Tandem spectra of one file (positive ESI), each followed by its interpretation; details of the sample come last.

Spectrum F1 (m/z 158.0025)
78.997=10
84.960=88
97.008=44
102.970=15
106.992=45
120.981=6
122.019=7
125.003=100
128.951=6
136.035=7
Likely calcium adduct ion: CaC6H4N3+. (p = 0.67). Retention 43 s.

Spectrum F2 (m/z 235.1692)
104.009=3
135.998=3
179.107=23 (C11H15O2+ (loss of C4H8))
180.110=4
235.169=100 (precursor)
Likely formula C15H22O2 ([M+H]+, ion C15H23O2+). (p = 0.82). Retention 16 s.

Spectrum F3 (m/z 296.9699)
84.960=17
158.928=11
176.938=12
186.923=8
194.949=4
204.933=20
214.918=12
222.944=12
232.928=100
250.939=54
Likely inorganic or metal-containing ion. (p = 0.80). Retention 42 s.

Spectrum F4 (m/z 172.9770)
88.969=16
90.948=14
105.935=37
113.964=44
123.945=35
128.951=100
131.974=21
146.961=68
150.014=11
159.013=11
Likely inorganic or metal-containing ion. (p = 0.80). Retention 45 s.

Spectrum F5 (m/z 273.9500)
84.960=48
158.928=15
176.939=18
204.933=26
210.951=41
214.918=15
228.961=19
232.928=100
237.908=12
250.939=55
Likely inorganic or metal-containing ion. (p = 0.80). Retention 42 s.

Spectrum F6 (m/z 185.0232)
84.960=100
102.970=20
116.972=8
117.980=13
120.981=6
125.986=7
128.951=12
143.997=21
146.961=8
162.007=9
Likely inorganic or metal-containing ion. (p = 0.80). Retention 42 s.

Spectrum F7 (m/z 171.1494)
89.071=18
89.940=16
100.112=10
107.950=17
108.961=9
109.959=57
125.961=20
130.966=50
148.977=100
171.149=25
Ion formula probably C9H19N2O+. This scan alone may not settle the call. Some main peaks are unassigned, so the spectrum may be mixed. Retention 35 s.

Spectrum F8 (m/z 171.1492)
83.086=16 (C6H11+ (loss of C3H8N2O))
89.071=79 (C3H9N2O+ (loss of C6H10))
171.149=100 (precursor)
Likely formula C9H18N2O ([M+H]+, ion C9H19N2O+). (p = 0.89). Retention 14 s.
Possible structures for C9H18N2O [M+H]+ (probability): 3-Cyclohexyl-1,1-dimethylurea, CN(C)C(=O)NC1CCCCC1 (0.25) | 1-Cyclohexyl-3-ethylurea, CCNC(=O)NC1CCCCC1 (0.05) | something else (0.70)

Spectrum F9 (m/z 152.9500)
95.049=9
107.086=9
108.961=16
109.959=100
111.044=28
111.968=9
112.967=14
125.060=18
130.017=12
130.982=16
Losses from the precursor: CO2 to 108.961. Retention 38 s.

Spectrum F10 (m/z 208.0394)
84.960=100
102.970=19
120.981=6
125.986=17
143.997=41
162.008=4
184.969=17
Likely inorganic or metal-containing ion. (p = 0.80). Retention 43 s.

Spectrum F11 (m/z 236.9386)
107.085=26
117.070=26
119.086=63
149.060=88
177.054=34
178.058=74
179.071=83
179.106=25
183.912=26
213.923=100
Likely inorganic or metal-containing ion. This scan alone may not settle the call. (p = 0.78). Retention 38 s.

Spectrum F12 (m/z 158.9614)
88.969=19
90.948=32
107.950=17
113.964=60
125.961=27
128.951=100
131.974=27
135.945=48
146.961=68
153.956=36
Likely inorganic or metal-containing ion. (p = 0.80). Retention 37 s.

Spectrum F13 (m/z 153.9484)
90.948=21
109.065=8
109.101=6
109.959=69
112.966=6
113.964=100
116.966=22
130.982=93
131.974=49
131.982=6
Likely inorganic or metal-containing ion. (p = 0.80). Retention 37 s.

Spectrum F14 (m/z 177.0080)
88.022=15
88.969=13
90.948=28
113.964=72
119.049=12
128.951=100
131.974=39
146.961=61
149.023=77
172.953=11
Likely inorganic or metal-containing ion. (p = 0.80). Retention 47 s.

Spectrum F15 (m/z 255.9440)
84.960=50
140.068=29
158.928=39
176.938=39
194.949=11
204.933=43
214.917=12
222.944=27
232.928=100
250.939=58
Likely inorganic or metal-containing ion. (p = 0.80). Retention 42 s.

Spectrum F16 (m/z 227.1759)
90.977=22
96.081=6 (C6H10N+)
100.112=100 (C6H14N+)
101.116=7
135.044=7
163.941=8
169.005=15
181.951=6
209.165=33 (C12H21N2O+ (loss of H2O))
227.176=71 (precursor)
Likely formula C12H22N2O2 ([M+H]+, ion C12H23N2O2+). This scan alone may not settle the call. (p = 0.73). Retention 38 s.
Possible structures for C12H22N2O2 [M+H]+ (probability): 1,8-diazacyclotetradecane-2,7-dione, O=C1CCCCC(=O)NCCCCCCN1 (0.35) | something else (0.65)

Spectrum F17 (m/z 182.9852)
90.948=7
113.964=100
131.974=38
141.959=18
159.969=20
Likely inorganic or metal-containing ion. (p = 0.80). Retention 32 s.

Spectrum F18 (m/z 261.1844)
115.083=2
149.023=2
163.112=4 (C11H15O+ (loss of C6H10O))
177.230=2
187.111=2 (C13H15O+ (loss of C4H10O))
205.122=12 (C13H17O2+ (loss of C4H8))
205.142=2
219.174=4 (C15H23O+ (loss of C2H2O))
261.185=100 (precursor)
Likely formula C17H24O2 ([M+H]+, ion C17H25O2+). (p = 0.76). Retention 3 s.

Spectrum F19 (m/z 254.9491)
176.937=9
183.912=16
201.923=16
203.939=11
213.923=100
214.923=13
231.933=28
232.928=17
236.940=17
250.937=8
Likely inorganic or metal-containing ion. (p = 0.80). Retention 34 s.

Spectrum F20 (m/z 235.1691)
76.881=3
78.390=3
179.106=26 (C11H15O2+ (loss of C4H8))
235.169=100 (precursor)
Likely formula C15H22O2 ([M+H]+, ion C15H23O2+). This scan alone may not settle the call. (p = 0.80). Retention 26 s.

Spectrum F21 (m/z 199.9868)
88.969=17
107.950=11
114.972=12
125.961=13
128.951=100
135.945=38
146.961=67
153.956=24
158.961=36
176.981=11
Likely inorganic or metal-containing ion. (p = 0.80). Retention 33 s.

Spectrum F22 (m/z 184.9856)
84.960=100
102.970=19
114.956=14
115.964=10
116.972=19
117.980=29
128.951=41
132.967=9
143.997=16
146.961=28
Likely inorganic or metal-containing ion. (p = 0.80). Retention 46 s.

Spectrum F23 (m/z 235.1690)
101.210=3
104.559=4
111.817=3
179.106=27 (C11H15O2+ (loss of C4H8))
202.271=3
235.169=100 (precursor)
Likely 3,5-Ditert-butyl-4-hydroxybenzaldehyde, CC(C)(C)c1cc(C=O)cc(C(C)(C)C)c1O (C15H22O2, [M+H]+). This scan alone may not settle the call. (p = 0.85). Retention 9 s.
Possible structures for C15H22O2 [M+H]+ (probability): 3,5-Ditert-butyl-4-hydroxybenzaldehyde, CC(C)(C)c1cc(C=O)cc(C(C)(C)C)c1O (0.85) | 3,5-Di-tert-butylsalicylaldehyde, CC(C)(C)c1cc(C=O)c(O)c(C(C)(C)C)c1 (0.04) | something else (0.11)

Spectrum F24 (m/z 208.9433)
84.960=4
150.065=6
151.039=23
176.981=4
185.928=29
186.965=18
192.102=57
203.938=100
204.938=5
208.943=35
Likely inorganic or metal-containing ion. (p = 0.80). Retention 33 s.

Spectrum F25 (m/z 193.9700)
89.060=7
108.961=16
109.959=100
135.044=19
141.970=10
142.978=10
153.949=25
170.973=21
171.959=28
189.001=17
Likely inorganic or metal-containing ion. (p = 0.80). Retention 43 s.

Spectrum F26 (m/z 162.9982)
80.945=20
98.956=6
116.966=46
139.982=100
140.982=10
Likely inorganic or metal-containing ion. (p = 0.80). Retention 32 s.

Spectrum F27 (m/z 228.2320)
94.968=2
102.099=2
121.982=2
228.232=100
Ion formula probably C14H30NO+. Retention 20 s.

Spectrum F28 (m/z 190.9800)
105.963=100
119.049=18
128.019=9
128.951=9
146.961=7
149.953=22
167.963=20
Likely inorganic or metal-containing ion. (p = 0.80). Retention 41 s.

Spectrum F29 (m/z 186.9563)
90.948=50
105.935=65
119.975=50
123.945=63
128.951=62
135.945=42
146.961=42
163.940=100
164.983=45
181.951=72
Likely inorganic or metal-containing ion. (p = 0.80). Retention 35 s.

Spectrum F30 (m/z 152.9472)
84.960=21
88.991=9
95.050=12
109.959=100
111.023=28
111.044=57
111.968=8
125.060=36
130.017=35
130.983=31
No confident match or formula. Retention 44 s.

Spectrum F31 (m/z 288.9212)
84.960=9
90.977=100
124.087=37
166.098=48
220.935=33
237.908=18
Likely inorganic or metal-containing ion. (p = 0.80). Retention 37 s.

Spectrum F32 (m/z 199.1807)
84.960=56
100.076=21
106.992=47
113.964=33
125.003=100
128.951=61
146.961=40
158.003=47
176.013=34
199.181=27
Ion formula probably C11H23N2O+. The call may need more than this one scan. Some main peaks are unassigned, so the spectrum may be mixed. Retention 39 s.

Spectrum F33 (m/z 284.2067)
80.948=5
89.060=68 (C4H9O2+)
90.063=5
133.086=53 (C6H13O3+)
177.113=7
220.907=6
239.149=100 (C10H23O6+ (loss of C2H7N))
240.154=6
260.933=7
Tentatively 3,6,9,12,15-Pentaoxaheptadecan-1-ol, CCOCCOCCOCCOCCOCCO (C12H26O6, [M+NH4]+). Class: Organooxygen compounds. (p = 0.54). Retention 40 s.
Possible structures for C12H26O6 [M+NH4]+ (probability): 3,6,9,12,15-Pentaoxaheptadecan-1-ol, CCOCCOCCOCCOCCOCCO (0.54) | something else (0.46)

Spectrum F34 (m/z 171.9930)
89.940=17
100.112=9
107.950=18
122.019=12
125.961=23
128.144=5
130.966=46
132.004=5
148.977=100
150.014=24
Likely inorganic or metal-containing ion. (p = 0.80). Retention 32 s.

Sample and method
Instrument: Q Exactive
Run type: blank
Method: positive mode
Dataset: Marine DOM Hawaii K-Bay Survey
Accession: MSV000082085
